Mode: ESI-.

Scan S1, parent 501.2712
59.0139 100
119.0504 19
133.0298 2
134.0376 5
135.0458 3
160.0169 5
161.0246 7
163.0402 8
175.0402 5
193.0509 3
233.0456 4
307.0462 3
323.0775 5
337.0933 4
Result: Fragments with one fitting formula: 59.0139 C2H3O2-. Tentative formulas, best first: C25H41O10- (score 0.52, explains 87%). Top candidate: [M-H]- of C25H42O10. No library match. Collision energy 27.5.

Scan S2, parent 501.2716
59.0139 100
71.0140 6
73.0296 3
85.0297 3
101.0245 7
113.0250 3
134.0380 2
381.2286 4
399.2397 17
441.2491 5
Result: Fragments with one fitting formula: 101.0245 C4H5O3-, 71.0140 C3H3O2-, 59.0139 C2H3O2-. Tentative formulas, best first: C25H41O10- (score 0.43, explains 92%); C26H37N4O6- (score 0.16, explains 86%). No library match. Collision energy 27.5.

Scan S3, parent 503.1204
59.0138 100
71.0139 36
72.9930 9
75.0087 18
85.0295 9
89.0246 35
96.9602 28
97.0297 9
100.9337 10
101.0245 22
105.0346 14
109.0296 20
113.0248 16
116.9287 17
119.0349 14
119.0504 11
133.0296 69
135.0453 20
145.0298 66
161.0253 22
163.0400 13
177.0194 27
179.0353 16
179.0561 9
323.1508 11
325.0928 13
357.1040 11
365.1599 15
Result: Fragments with one fitting formula: 89.0246 C3H5O3-, 71.0139 C3H3O2-, 59.0138 C2H3O2-. Often a marker: 89.0246 (lactate); isomers are possible. No formula scored well. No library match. Collision energy 27.5.

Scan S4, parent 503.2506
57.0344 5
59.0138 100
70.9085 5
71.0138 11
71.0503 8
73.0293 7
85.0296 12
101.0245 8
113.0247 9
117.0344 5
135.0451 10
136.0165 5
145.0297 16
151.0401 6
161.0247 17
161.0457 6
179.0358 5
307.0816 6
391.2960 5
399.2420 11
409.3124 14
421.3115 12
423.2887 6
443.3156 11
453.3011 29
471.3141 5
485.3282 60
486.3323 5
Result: Fragments with one fitting formula: 85.0296 C4H5O2-, 71.0138 C3H3O2-, 59.0138 C2H3O2-. No formula scored well. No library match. Collision energy 27.5.

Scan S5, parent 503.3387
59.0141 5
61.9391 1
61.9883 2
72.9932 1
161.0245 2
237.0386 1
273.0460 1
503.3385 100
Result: Fragments with one fitting formula: 72.9932 C2HO3-, 59.0141 C2H3O2-. No formula scored well. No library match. Collision energy 27.5.

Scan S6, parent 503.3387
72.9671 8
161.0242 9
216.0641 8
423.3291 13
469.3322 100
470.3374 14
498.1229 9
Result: C30H47O6-; most likely C30H48O6 as [M-H]-. No structure assigned. Collision energy 27.5.

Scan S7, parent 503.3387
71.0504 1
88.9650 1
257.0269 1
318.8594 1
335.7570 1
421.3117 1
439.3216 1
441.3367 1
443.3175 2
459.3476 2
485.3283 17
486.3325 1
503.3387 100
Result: Precursor loses H2O to 485.3283. [M-H]- of C30H48O6; a weak lead is Myrianthic acid, CC1CCC2(C(=O)O)CCC3(C)C(=CCC4C5(C)CC(O)C(O)C(C)(CO)C5CCC43C)C2C1(C)O or something close to it. Likely class: Prenol lipids. Collision energy 27.5.
Chance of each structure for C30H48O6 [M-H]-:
  Myrianthic acid, CC1CCC2(C(=O)O)CCC3(C)C(=CCC4C5(C)CC(O)C(O)C(C)(CO)C5CCC43C)C2C1(C)O, p=0.10
  1,2,3,19-Tetrahydroxyurs-12-en-28-oic acid, CC1CCC2(C(=O)O)CCC3(C)C(=CCC4C5(C)C(O)C(O)C(O)C(C)(C)C5CCC43C)C2C1(C)O, p=0.07
  CC1CCC2(C(=O)O)CCC3(C)C(=CCC4C5(C)CCC(O)C(C)(CO)C5C(O)CC43C)C2C1(C)O, p=0.06
  Roxburic acid, CC1CCC2(C(=O)O)CCC3(C)C(=CCC4C5(C)CC(O)C(O)C(C)(C)C5CC(O)C43C)C2C1(C)O, p=0.06
  CC1(C)C(O)CC(O)C2(C)C1CCC1(C)C2CC=C2C3C(C(=O)O)(CCC(C)(O)C3(C)O)CCC21C, p=0.04
  other, p=0.67

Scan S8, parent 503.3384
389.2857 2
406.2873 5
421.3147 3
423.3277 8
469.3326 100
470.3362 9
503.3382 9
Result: C30H47O6-; most likely C30H48O6 as [M-H]-. No structure assigned. Collision energy 27.5.
